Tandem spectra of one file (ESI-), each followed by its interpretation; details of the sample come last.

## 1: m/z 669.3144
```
59.0139; 100 = C2H3O2-
71.0138; 54 = C3H3O2-
73.0295; 14 = C3H5O2-
83.0139; 12 = C4H3O2-
85.0296; 17 = C4H5O2-
89.0244; 41 = C3H5O3-
95.0138; 11 = C5H3O2-
101.0244; 47 = C4H5O3-
113.0247; 27 = C5H5O3-
119.0351; 17 = C4H7O4-
161.0456; 10 = C6H9O5-
191.0567; 9 = C7H11O6-
369.2072; 7 = C23H29O4-
531.2608; 44 = C29H39O9- loss of C4H10O5
565.2644; 10 = C29H41O11- loss of C4H8O3
567.2825; 34 = C29H43O11- loss of C4H6O3
591.2819; 9 = C31H43O11- loss of C2H6O3
609.2925; 97 = C31H45O12- loss of C2H4O2
```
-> Tentative composition C33H49O14-. Energy setting: 27.5.

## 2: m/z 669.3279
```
55.0188; 8 = C3H3O-
59.0138; 93 = C2H3O2-
71.0138; 100 = C3H3O2-
73.0296; 28 = C3H5O2-
85.0296; 38 = C4H5O2-
89.0244; 76 = C3H5O3-
92.1077; 11
99.0090; 21 = C4H3O3-
101.0245; 57 = C4H5O3-
108.0219; 18 = C6H4O2-•
109.0297; 16 = C6H5O2-
113.0244; 35 = C5H5O3-
119.0347; 15 = C4H7O4-
152.0114; 19 = C7H4O4-•
507.3534; 16
609.2767; 13
623.3006; 13
633.3505; 85
```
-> Tentative composition C37H49O11-. Energy setting: 27.5.

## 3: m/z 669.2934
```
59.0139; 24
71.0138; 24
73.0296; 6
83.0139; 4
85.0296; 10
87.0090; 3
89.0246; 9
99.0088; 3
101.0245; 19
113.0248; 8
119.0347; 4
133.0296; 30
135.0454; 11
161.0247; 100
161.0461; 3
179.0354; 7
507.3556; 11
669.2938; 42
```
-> Fragments with one fitting formula: 113.0248 C5H5O3-, 101.0245 C4H5O3-, 89.0246 C3H5O3-, 85.0296 C4H5O2-, 73.0296 C3H5O2-, 71.0138 C3H3O2-, 59.0139 C2H3O2-. Tentative formulas, best first: C36H45O12- (95% of fragment height). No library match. Energy setting: 27.5.

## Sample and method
Source given for the study: Crataegus pinnatifida
MS platform: Q Exactive
Data set: Reference metabolome of Crataegus pinnatifida, several tissues, redundant spectra removed
